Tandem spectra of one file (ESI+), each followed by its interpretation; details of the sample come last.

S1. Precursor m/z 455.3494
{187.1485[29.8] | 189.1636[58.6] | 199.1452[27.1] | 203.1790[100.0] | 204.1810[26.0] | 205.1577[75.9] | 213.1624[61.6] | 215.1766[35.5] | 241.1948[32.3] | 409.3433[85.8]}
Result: Losses from the precursor: CH2O2 to 409.3433. The ion is C30H47O3+. Retention time: 401 s.

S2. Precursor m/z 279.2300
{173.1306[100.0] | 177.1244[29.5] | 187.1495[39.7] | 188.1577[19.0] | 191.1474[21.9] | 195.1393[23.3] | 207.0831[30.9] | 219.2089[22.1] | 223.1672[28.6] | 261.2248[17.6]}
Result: Losses from the precursor: C4H8 to 223.1672, C2H4O2 to 219.2089. Tentative composition C18H31O2+. This scan alone may not settle the call. Much of the strong signal is not assigned to this ion. Retention time: 397 s.

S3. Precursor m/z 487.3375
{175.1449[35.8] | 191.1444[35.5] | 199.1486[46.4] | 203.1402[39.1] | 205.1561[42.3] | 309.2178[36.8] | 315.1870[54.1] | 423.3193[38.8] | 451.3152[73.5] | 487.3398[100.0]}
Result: Losses from the precursor: 2 H2O to 451.3152. Retention time: 339 s.

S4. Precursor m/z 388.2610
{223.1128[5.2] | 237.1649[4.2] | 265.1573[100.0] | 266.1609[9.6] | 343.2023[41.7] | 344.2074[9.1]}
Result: Losses from the precursor: C2H7N to 343.2023. Tentative composition C25H35NNaO+. This ion alone may not settle the call. (p = 0.72). Retention time: 356 s.

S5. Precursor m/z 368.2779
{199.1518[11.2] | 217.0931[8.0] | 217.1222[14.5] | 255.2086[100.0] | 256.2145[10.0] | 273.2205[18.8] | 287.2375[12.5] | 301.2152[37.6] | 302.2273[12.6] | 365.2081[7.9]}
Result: Tentative composition C21H38NO4+. Retention time: 401 s.

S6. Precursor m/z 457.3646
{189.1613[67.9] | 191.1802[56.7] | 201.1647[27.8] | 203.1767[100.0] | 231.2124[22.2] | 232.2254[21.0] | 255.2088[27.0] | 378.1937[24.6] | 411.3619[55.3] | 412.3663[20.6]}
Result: Tentative composition C28H50NaO3+. Retention time: 379 s.

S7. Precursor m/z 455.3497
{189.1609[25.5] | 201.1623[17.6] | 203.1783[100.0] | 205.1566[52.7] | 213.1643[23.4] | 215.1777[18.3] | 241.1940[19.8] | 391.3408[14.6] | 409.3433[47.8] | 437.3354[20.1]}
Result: Losses from the precursor: CH2O2 to 409.3433. The ion is C30H47O3+. This scan alone may not settle the call. Retention time: 400 s.

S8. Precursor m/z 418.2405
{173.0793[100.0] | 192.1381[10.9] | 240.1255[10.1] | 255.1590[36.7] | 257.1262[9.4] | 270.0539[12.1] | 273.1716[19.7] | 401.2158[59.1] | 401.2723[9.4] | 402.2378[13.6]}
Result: Unknown. Retention time: 354 s.

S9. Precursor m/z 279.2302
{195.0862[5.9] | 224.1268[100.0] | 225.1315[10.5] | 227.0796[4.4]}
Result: Tentative composition C18H31O2+. Much of the strong signal is not assigned to this ion. Retention time: 388 s.

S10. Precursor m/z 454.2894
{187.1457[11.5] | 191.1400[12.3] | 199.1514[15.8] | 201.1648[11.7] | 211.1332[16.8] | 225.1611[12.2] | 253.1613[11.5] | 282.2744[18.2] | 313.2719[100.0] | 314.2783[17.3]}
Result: Tentative composition C23H40N3O6+. This spectrum alone may not be enough to confirm it. Retention time: 389 s.

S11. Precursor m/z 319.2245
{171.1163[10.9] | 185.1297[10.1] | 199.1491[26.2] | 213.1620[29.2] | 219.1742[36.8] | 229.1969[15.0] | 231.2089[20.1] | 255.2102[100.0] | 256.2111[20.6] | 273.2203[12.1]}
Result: Losses from the precursor: CH2O2 to 273.2203. Tentative composition C18H32NaO3+. This ion alone may not settle the call. Retention time: 325 s.

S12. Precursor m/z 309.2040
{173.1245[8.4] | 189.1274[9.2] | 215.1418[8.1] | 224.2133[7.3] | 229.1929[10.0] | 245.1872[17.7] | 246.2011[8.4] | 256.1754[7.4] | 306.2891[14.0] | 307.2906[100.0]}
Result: Losses from the precursor: CH2O2 + H2O to 245.1872. Tentative composition C18H29O4+. This scan alone may not settle the call. Much of the strong signal is not assigned to this ion. Retention time: 359 s.

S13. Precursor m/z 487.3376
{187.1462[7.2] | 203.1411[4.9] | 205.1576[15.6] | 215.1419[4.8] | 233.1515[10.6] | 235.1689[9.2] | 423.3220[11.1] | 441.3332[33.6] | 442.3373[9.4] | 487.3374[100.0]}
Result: Losses from the precursor: CH2O2 to 441.3332, CH2O2 + H2O to 423.3220. Ranked ion formulas (unconfirmed): C28H48NaO5+, score 0.16. Retention time: 328 s.

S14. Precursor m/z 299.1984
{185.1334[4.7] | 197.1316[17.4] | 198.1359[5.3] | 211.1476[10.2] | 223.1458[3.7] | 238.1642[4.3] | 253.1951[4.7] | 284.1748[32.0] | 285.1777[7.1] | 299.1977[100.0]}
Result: Tentative composition C18H28NaO2+. This scan alone may not settle the call. (p = 0.80). Retention time: 331 s.

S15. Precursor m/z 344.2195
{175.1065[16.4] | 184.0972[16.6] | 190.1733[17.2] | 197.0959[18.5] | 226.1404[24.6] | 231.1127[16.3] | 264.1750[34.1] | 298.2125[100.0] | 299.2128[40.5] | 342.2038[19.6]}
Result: The ion is C19H31NNaO3+. This ion alone may not settle the call. Retention time: 343 s.

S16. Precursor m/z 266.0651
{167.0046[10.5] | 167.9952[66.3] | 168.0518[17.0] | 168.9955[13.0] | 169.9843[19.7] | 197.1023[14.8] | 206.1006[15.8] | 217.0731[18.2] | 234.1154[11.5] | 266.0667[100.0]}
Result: Tentative composition C13H16NOS2+. This scan alone may not settle the call. Retention time: 395 s.

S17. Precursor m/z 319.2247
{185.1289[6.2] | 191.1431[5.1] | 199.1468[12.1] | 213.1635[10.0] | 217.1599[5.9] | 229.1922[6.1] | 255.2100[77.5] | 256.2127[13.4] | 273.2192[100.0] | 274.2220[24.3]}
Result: Losses from the precursor: CH2O2 to 273.2192, CH2O2 + H2O to 255.2100. The ion is C20H31O3+. This scan alone may not settle the call. Retention time: 357 s.

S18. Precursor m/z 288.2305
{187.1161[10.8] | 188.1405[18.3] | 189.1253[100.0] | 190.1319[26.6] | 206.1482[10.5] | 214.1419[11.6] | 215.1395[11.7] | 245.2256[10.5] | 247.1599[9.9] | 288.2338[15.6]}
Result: Losses from the precursor: HNCO to 245.2256. Tentative composition C19H30NO+. This scan alone may not settle the call. Much of the strong signal is not assigned to this ion. Retention time: 399 s.

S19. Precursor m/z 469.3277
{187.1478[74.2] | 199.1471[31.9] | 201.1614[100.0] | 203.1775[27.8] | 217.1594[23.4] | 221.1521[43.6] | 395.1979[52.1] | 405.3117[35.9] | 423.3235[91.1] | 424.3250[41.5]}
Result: Losses from the precursor: CH2O2 to 423.3235, CH2O2 + H2O to 405.3117. Tentative composition C28H46NaO4+. (p = 0.57). Retention time: 381 s.

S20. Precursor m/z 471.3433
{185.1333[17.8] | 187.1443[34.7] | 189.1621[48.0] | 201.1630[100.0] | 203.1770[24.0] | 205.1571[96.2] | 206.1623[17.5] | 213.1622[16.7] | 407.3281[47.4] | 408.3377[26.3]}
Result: Losses from the precursor: CH2O2 + H2O to 407.3281. Tentative composition C28H48NaO4+. This ion alone may not settle the call. (p = 0.59). Retention time: 347 s.

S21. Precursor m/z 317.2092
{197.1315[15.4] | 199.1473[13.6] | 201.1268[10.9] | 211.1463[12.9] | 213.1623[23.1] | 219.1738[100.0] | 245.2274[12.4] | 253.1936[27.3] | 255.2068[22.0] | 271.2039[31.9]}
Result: Losses from the precursor: CH2O2 to 271.2039, CH2O2 + H2O to 253.1936. Tentative composition C20H29O3+. This scan alone may not settle the call. Retention time: 341 s.

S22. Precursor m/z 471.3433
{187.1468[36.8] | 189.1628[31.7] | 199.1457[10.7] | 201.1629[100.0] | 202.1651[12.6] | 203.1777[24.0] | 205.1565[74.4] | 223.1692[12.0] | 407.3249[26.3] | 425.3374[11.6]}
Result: Losses from the precursor: CH2O2 to 425.3374. Likely formula C30H46O4 ([M+H]+, ion C30H47O4+). Retention time: 348 s.

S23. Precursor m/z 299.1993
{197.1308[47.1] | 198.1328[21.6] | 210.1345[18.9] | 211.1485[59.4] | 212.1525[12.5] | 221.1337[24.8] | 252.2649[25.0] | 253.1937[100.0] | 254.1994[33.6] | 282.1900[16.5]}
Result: Losses from the precursor: CH2O2 to 253.1937. Tentative composition C20H27O2+. Retention time: 371 s.

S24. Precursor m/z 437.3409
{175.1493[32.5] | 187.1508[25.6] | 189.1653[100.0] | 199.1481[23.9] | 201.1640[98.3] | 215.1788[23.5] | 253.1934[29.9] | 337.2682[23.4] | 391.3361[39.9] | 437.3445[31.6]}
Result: Losses from the precursor: CH2O2 to 391.3361. Tentative composition C30H45O2+. Retention time: 403 s.

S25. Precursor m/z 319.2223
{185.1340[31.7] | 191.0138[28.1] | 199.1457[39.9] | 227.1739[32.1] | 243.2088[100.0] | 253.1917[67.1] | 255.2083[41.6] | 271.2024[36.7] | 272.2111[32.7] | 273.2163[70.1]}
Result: Losses from the precursor: CH2O2 to 273.2163. Retention time: 394 s.

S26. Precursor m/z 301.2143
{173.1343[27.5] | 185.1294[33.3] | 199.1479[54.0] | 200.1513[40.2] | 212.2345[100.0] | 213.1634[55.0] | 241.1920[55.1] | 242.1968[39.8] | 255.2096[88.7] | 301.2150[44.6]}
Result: Losses from the precursor: CH2O2 to 255.2096. Tentative composition C20H29O2+. This scan alone may not settle the call. Much of the strong signal is not assigned to this ion. Retention time: 394 s.

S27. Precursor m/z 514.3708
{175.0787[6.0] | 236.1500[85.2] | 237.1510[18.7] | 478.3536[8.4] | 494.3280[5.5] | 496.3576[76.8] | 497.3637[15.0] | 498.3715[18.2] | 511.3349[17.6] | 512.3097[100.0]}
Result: Tentative composition C28H52NO7+. This scan alone may not settle the call. Retention time: 337 s.

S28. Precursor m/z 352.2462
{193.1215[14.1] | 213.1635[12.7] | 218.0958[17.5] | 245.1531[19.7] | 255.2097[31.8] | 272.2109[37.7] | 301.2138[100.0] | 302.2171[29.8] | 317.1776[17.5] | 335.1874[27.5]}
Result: Tentative composition C20H34NO4+. This scan alone may not settle the call. Retention time: 394 s.

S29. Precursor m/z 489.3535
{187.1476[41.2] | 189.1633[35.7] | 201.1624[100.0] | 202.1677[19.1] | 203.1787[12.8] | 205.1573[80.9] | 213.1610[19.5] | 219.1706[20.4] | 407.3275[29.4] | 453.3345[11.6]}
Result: Tentative composition C28H50NaO5+. This scan alone may not settle the call. Retention time: 349 s.

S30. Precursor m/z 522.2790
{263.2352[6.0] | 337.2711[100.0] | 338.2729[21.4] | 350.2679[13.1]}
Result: The ion is C24H45NO9P+. Retention time: 372 s.

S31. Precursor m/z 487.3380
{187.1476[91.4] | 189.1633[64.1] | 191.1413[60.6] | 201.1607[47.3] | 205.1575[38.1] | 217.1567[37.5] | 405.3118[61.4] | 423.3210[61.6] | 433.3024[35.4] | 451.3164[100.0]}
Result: Losses from the precursor: 2 H2O to 451.3164, CH2O2 + H2O to 423.3210. Retention time: 382 s.

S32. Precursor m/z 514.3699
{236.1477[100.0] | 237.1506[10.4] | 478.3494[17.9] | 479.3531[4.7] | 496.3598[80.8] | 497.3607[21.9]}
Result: Losses from the precursor: H2O to 496.3598, 2 H2O to 478.3494. Retention time: 329 s.

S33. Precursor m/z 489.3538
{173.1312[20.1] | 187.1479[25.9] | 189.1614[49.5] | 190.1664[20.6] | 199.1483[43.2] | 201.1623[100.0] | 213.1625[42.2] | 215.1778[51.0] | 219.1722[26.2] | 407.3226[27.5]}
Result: Tentative composition C28H50NaO5+. This scan alone may not settle the call. (p = 0.73). Retention time: 335 s.

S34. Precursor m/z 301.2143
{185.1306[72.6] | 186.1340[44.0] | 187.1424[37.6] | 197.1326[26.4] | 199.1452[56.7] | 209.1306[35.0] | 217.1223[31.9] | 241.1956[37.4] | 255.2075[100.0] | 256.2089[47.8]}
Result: Tentative composition C20H29O2+. This scan alone may not settle the call. Much of the strong signal is not assigned to this ion. Retention time: 367 s.

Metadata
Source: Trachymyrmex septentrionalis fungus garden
Mass spectrometer: maXis
Material: fungus garden
Extract: dichloromethane/methanol
Method: C18 reversed phase, ESI, maXis Q-TOF
Data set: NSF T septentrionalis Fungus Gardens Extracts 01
